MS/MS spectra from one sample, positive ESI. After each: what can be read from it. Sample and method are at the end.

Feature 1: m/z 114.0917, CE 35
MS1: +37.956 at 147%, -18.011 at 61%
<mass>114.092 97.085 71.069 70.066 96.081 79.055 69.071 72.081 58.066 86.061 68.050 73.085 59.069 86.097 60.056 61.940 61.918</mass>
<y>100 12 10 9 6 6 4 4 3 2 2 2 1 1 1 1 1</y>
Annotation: Ion C6H12NO+, likely [M+H]+ of C6H11NO; structure open. Confidence 0.80. RT 481 s.
Assigned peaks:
58.066: C3H8N+ (C3H4O lost)
68.050: C4H6N+ (C2H6O lost)
69.071: C5H9+ (CH3NO lost)
70.066: C4H8N+ (C2H4O lost)
72.081: C4H10N+ (C2H2O lost)
79.055: C6H7+ (H2O + NH3 lost)
86.061: C4H8NO+ (C2H4 lost)
86.097: C5H12N+ (CO lost)
96.081: C6H10N+ (H2O lost)
114.092: C6H12NO+ precursor
Possible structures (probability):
Caprolactam, OC1=NCCCCC1 as [M+H]+ (6%)
3-iminohexan-2-one, CCCC(=N)C(C)=O as [M+H]+ (6%)
Aminocaproic acid, NCCCCCC(=O)O as [M+H-H2O]+ (6%)
Leucine, CC(C)CC(N)C(=O)O as [M+H-H2O]+ (3%)
none of these (79%)

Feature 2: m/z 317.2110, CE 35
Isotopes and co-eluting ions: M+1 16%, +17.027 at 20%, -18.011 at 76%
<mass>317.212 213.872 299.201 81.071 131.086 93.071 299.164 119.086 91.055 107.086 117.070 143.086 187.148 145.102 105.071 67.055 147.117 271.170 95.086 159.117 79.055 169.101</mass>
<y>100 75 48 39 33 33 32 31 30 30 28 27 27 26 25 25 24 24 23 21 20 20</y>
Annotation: The ion is C20H29O3+. Confidence 1.00. RT 96 s.
Assigned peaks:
67.055: C5H7+
79.055: C6H7+
81.071: C6H9+
91.055: C7H7+
93.071: C7H9+
95.086: C7H11+
105.071: C8H9+
107.086: C8H11+
117.070: C9H9+
119.086: C9H11+ (C11H18O3 lost)
131.086: C10H11+ (C10H18O3 lost)
143.086: C11H11+ (C9H18O3 lost)
145.102: C11H13+ (C9H16O3 lost)
147.117: C11H15+ (C9H14O3 lost)
159.117: C12H15+ (C8H14O3 lost)
169.101: C13H13+ (C7H16O3 lost)
187.148: C14H19+ (C6H10O3 lost)
271.170: C18H23O2+ (C2H6O lost)
299.201: C20H27O2+ (H2O lost)
317.212: C20H29O3+ precursor

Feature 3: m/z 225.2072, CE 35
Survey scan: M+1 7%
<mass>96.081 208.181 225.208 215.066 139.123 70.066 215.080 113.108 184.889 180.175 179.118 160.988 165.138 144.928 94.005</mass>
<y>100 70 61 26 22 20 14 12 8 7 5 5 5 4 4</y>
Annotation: Ion C12H25N4+, likely [M+H]+ of C12H24N4; structure open. Confidence 0.90. RT 310 s.
Assigned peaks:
70.066: C4H8N+ (C8H17N3 lost)
96.081: C6H10N+ (C6H15N3 lost)
113.108: C6H13N2+ (C6H12N2 lost)
139.123: C8H15N2+ (C4H10N2 lost)
165.138: C10H17N2+ (C2H8N2 lost)
208.181: C12H22N3+ (NH3 lost)
225.208: C12H25N4+ precursor
Possible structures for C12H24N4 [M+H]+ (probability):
CC1CC2NC(C)NC3NC(C)CC(N1)C23 (14%)
5,12-dimethyl-1,4,8,11-tetrazacyclotetradeca-4,11-diene, CC1=NCCNCCC(C)=NCCNCC1 (10%)
CC1CC2NC(C)CC3NC(C)CC(N1)N32 (4%)
none of these (72%)

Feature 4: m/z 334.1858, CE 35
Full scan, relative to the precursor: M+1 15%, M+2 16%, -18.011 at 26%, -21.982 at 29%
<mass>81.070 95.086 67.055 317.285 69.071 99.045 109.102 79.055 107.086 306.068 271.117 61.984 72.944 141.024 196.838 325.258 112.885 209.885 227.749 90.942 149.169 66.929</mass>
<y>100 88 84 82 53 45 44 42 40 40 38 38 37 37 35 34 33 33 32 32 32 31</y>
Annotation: Tentative composition C15H28NO7+. The call may need more than this one scan. Confidence 0.51. RT 127 s.
Assigned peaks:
67.055: C5H7+
69.071: C5H9+
79.055: C6H7+
81.070: C6H9+
95.086: C7H11+
99.045: C5H7O2+
107.086: C8H11+
109.102: C8H13+
271.117: C13H19O6+ (C2H9NO lost)

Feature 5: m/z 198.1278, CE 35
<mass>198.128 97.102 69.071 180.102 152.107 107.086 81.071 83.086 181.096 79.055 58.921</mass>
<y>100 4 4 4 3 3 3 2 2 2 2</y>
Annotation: Tentative composition C14H16N+. The spectrum may be mixed. RT 240 s.

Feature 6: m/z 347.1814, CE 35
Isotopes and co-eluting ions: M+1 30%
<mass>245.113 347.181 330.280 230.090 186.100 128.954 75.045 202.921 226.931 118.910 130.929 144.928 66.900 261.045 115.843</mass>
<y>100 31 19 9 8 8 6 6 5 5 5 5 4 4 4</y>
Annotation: Fragments with one fitting formula: 75.045 C3H7O2+. Ranked ion formulas (unconfirmed): C15H27N2O7+ 0.10. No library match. RT 445 s.

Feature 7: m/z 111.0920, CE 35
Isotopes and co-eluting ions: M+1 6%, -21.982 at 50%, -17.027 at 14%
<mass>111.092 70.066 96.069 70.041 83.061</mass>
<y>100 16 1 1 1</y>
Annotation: Tentative composition C6H11N2+. Confidence 0.80. RT 460 s.
Assigned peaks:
70.066: C4H8N+ (C2H3N lost)
83.061: C4H7N2+ (C2H4 lost)
111.092: C6H11N2+ precursor

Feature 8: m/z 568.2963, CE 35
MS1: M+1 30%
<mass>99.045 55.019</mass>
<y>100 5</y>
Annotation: Ion C25H46NO13+, likely [M+NH4]+ of C25H42O13; structure open. Confidence 0.86. RT 136 s.
Assigned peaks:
55.019: C3H3O+
99.045: C5H7O2+

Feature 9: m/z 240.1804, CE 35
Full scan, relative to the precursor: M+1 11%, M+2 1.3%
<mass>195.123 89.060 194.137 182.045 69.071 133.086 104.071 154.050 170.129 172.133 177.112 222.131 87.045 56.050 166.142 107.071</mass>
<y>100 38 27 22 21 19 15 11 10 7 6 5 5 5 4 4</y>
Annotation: [M+NH4]+ of C10H22O5, probably 3,6,9,12-Tetraoxatetradecan-1-ol, CCOCCOCCOCCOCCO. Class: Organooxygen compounds. A better scan would help confirm this. Confidence 0.72. RT 137 s.
Assigned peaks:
69.071: C5H9+ (C5H17NO5 lost)
87.045: C4H7O2+ (C6H19NO3 lost)
89.060: C4H9O2+ (C6H17NO3 lost)
107.071: C4H11O3+ (C6H15NO2 lost)
172.133: C9H18NO2+ (CH8O3 lost)
195.123: C8H19O5+ (C2H7N lost)
Possible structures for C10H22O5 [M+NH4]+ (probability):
3,6,9,12-Tetraoxatetradecan-1-ol, CCOCCOCCOCCOCCO (72%)
none of these (28%)

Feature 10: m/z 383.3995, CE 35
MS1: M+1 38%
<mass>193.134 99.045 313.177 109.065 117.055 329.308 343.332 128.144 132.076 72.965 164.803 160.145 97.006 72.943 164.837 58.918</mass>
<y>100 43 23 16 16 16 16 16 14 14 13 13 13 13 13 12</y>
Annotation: Fragments with one fitting formula: 160.145 C7H18N3O+, 128.144 C8H18N+, 117.055 C5H9O3+, 109.065 C7H9O+, 99.045 C5H7O2+. No confident formula. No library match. RT 139 s.

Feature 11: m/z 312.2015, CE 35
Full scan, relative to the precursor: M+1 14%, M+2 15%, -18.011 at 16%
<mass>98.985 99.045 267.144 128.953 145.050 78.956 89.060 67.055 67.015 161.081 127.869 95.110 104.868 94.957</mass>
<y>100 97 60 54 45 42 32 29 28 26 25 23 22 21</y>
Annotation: Mass differences fit C2H7N to 267.144. Fragments with one fitting formula: 99.045 C5H7O2+, 89.060 C4H9O2+. No confident formula. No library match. RT 185 s.

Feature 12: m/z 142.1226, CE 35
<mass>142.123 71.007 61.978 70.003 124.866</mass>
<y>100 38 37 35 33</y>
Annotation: The ion is C8H16NO+. The spectrum may be mixed. RT 57 s.

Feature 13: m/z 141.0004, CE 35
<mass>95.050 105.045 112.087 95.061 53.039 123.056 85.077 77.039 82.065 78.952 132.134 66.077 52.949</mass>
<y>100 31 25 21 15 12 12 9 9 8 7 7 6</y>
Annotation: The ion is C6H5O2S+. The spectrum may be mixed. RT 430 s.

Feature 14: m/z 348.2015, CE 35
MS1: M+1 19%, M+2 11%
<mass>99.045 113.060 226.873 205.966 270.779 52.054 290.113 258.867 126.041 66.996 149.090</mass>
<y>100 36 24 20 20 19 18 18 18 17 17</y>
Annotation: Fragments with one fitting formula: 113.060 C6H9O2+, 99.045 C5H7O2+. Ranked ion formulas (unconfirmed): C16H30NO7+ 0.28. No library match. RT 83 s.

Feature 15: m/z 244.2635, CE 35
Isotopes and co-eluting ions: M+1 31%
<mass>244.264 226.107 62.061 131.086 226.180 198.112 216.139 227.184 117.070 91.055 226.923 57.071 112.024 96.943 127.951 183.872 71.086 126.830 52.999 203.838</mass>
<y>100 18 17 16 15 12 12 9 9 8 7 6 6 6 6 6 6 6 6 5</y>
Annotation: Ion C15H34NO+, likely [M+H]+ of C15H33NO; structure open. RT 328 s.

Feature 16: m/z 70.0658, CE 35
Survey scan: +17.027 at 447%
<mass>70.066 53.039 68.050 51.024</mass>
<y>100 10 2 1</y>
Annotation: Tentative composition C4H8N+. Confidence 0.63. RT 477 s.
Assigned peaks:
53.039: C4H5+ (NH3 lost)
70.066: C4H8N+ precursor

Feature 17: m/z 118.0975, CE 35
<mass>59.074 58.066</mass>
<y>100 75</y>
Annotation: Tentative composition C4H12N3O+. Confidence 0.54. The spectrum may be mixed. RT 477 s.
Assigned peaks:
58.066: C3H8N+ (CH4N2O lost)
Possible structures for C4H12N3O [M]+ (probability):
(carbamoylamino)-trimethylazanium, C[N+](C)(C)NC(N)=O (30%)
none of these (70%)

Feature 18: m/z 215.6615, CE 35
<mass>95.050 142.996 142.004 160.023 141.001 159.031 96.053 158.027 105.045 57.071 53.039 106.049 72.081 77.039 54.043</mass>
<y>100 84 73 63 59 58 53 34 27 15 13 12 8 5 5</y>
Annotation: No confident formula. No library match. RT 375 s.

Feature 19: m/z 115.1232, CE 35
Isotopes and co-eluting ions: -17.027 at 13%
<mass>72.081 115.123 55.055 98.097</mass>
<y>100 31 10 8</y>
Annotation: Ion C6H15N2+, likely [M+H]+ of C6H14N2; structure open. Confidence 0.74. RT 374 s.
Assigned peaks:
55.055: C4H7+ (C2H8N2 lost)
72.081: C4H10N+ (C2H5N lost)
98.097: C6H12N+ (NH3 lost)
115.123: C6H15N2+ precursor
Possible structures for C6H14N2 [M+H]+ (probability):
2,4,5-trimethylimidazolidine, CC1NC(C)C(C)N1 (5%)
2-methyl-1,3-diazepane, CC1NCCCCN1 (4%)
N'-ethenylbutane-1,4-diamine, C=CNCCCCN (4%)
2-(aziridin-1-yl)-2-methylpropan-1-amine, CC(C)(CN)N1CC1 (3%)
none of these (84%)

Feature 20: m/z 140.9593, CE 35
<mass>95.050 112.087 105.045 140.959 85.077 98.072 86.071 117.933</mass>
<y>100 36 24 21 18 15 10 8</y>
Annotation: No confident formula. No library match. The spectrum may be mixed. RT 415 s.

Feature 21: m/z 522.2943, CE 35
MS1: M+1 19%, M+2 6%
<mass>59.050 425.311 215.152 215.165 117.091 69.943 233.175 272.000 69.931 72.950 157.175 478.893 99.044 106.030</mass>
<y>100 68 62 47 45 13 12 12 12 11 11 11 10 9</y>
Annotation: Fragments with one fitting formula: 117.091 C6H13O2+, 99.044 C5H7O2+. No confident formula. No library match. RT 81 s.

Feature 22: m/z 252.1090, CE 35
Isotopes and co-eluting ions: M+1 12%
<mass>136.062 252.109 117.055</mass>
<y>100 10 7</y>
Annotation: [M+H]+ of C10H13N5O3; best candidate, uncertain: Deoxyadenosine, Nc1ncnc2c1ncn2C1CC(O)C(CO)O1. Confidence 0.56. RT 225 s.
Assigned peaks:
117.055: C5H9O3+ (C5H5N5 lost)
136.062: C5H6N5+ (C5H8O3 lost)
252.109: C10H14N5O3+ precursor
Possible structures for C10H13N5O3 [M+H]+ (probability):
Deoxyadenosine, Nc1ncnc2c1ncn2C1CC(O)C(CO)O1 (56%)
5'-deoxyadenosine, CC1OC(n2cnc3c(N)ncnc32)C(O)C1O (5%)
none of these (39%)

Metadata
MS platform: Q Exactive
Treatment: 13C7,15N-labelled homarine
Material: marine particulate matter on filter
Setting: Puget Sound seawater, 8 m depth, summer
Time: 24 hours
Dose: 90 nM
Latitude and longitude as deposited: 48.15 N, 123.01 W
Method: HILIC positive mode DDA
Study: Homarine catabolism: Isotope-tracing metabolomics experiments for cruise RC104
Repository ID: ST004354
